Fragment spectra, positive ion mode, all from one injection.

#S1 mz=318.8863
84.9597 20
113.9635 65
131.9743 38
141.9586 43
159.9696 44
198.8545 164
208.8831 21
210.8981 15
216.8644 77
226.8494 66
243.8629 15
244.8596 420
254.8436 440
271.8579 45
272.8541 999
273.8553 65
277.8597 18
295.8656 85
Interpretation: Likely inorganic or metal-containing ion. Estimated probability 0.80. RT = 12.0 min

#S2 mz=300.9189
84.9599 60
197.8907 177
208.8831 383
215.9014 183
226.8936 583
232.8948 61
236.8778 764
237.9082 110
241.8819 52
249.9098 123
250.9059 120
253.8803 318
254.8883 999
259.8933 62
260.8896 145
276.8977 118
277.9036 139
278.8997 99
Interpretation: Likely inorganic or metal-containing ion. Estimated probability 0.80. RT = 12.1 min

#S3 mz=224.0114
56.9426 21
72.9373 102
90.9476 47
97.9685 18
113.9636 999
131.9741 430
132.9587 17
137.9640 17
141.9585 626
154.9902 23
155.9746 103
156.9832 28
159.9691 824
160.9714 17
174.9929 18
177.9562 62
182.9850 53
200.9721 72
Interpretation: Likely inorganic or metal-containing ion. Estimated probability 0.80. RT = 12.1 min

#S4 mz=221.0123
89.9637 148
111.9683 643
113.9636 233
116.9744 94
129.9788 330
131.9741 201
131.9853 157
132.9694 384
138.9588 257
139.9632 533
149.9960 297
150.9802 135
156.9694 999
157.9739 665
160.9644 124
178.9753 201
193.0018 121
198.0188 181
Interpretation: Likely inorganic or metal-containing ion. Estimated probability 0.80. RT = 12.1 min

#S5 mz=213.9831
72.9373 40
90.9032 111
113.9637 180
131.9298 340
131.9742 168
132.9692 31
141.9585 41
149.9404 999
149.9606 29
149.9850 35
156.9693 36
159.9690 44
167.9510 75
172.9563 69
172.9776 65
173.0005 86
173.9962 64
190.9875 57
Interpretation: Likely inorganic or metal-containing ion. Estimated probability 0.80. RT = 12.2 min

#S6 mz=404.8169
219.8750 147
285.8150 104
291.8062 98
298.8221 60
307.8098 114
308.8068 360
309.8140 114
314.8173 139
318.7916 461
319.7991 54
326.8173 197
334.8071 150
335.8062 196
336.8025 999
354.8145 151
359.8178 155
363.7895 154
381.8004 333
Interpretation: Likely inorganic or metal-containing ion. Estimated probability 0.80. RT = 12.1 min

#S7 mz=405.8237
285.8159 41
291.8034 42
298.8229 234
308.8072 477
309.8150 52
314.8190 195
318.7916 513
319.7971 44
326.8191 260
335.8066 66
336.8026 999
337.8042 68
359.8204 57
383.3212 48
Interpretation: Likely inorganic or metal-containing ion. Estimated probability 0.80. RT = 12.1 min

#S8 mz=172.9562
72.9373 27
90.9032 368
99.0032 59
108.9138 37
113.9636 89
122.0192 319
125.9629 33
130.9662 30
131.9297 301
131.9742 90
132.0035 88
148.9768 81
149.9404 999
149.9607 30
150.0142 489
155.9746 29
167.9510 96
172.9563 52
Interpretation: Likely inorganic or metal-containing ion. Estimated probability 0.80. RT = 12.0 min

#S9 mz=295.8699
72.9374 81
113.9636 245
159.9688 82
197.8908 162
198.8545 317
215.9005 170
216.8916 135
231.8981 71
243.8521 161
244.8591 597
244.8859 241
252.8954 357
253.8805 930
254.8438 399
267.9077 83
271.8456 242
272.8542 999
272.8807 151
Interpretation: Likely inorganic or metal-containing ion. Estimated probability 0.80. RT = 12.2 min

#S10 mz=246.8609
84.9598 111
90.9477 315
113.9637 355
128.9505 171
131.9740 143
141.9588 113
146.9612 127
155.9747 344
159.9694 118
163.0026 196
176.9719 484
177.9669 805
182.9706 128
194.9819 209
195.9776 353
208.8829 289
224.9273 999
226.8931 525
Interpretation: Likely inorganic or metal-containing ion. Estimated probability 0.80. RT = 12.2 min

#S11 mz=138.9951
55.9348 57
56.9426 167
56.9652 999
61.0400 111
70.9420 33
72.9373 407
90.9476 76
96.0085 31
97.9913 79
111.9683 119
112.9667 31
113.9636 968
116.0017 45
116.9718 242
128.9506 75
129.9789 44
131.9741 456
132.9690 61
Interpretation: Likely inorganic or metal-containing ion. Estimated probability 0.80. RT = 12.0 min

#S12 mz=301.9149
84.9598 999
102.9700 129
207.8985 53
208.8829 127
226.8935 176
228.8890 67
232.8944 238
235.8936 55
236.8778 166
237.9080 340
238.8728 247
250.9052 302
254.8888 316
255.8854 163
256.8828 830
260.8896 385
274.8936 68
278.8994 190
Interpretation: Likely inorganic or metal-containing ion. Estimated probability 0.80. RT = 12.0 min

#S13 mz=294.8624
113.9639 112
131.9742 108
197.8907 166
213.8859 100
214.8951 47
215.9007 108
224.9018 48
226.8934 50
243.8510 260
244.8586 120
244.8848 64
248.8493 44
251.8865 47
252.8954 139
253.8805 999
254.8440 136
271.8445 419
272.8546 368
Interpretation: Likely inorganic or metal-containing ion. Estimated probability 0.80. RT = 12.2 min

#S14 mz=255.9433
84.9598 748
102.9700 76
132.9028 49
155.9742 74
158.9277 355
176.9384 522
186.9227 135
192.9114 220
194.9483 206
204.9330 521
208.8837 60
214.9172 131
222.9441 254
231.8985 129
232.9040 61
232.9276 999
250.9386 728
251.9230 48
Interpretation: Likely inorganic or metal-containing ion. Estimated probability 0.80. RT = 12.0 min

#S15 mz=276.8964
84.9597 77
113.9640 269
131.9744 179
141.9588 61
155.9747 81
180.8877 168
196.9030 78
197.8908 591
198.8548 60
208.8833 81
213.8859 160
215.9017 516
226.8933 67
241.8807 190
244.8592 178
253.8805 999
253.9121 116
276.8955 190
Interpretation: Likely inorganic or metal-containing ion. Estimated probability 0.80. RT = 12.1 min

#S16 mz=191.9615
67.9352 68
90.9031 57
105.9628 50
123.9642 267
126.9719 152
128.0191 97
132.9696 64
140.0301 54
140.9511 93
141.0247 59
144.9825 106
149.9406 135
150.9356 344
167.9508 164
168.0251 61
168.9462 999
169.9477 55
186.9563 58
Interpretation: Likely inorganic or metal-containing ion. Estimated probability 0.80. RT = 12.1 min

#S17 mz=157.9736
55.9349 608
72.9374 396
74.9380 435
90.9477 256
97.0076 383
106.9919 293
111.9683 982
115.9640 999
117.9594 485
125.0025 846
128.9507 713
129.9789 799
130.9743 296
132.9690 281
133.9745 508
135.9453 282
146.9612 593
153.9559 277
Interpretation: Likely inorganic or metal-containing ion. Estimated probability 0.80. RT = 12.1 min

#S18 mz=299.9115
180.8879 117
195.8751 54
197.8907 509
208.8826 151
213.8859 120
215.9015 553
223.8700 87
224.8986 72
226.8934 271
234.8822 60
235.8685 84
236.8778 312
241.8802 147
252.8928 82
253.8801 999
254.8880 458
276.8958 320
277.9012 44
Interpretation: Likely inorganic or metal-containing ion. Estimated probability 0.80. RT = 12.2 min

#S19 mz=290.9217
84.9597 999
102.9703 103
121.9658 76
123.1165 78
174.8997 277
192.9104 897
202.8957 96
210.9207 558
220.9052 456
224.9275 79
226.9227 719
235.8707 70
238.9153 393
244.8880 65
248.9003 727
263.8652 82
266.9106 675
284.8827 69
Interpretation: Likely inorganic or metal-containing ion. Estimated probability 0.80. RT = 12.0 min

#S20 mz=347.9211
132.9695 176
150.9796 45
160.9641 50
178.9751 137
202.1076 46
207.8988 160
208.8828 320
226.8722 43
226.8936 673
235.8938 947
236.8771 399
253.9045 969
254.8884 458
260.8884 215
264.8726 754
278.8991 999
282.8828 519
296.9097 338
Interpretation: Likely inorganic or metal-containing ion. Estimated probability 0.80. RT = 12.1 min

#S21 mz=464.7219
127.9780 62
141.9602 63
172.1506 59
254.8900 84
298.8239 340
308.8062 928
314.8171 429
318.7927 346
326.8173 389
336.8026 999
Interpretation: Likely inorganic or metal-containing ion. Estimated probability 0.80. RT = 12.2 min

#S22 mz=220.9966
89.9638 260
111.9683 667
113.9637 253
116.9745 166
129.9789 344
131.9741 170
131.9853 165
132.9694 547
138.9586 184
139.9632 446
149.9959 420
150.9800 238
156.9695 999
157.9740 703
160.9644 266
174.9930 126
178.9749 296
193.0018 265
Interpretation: Likely inorganic or metal-containing ion. Estimated probability 0.80. RT = 12.1 min

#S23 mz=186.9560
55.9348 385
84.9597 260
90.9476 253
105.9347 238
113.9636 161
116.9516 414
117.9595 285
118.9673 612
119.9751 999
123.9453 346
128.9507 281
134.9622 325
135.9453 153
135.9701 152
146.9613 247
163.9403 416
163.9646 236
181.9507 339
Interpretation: Likely inorganic or metal-containing ion. Estimated probability 0.80. RT = 12.2 min

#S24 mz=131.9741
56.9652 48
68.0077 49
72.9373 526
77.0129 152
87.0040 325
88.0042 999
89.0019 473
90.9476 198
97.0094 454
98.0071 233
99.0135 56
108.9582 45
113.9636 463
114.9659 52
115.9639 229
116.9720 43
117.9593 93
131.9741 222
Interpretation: Probably not a sample metabolite as such: iron adduct ion, FeC2H6NO2+. This scan alone may not settle the call. Estimated probability 0.95. RT = 12.2 min

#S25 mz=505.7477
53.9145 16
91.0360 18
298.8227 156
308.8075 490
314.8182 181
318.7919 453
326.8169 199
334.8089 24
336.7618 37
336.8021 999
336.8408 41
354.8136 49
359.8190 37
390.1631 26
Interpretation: Likely inorganic or metal-containing ion. Estimated probability 0.80. RT = 12.2 min

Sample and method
Organism or sample type: Homo sapiens
Mass spectrometer: Q Exactive
Method: C18 RP-UHPLC, positive mode, Q Exactive
Material: urine
Study: IIN - Seed Urine Data
Keywords: Urine, Diabetes, Human
Accession: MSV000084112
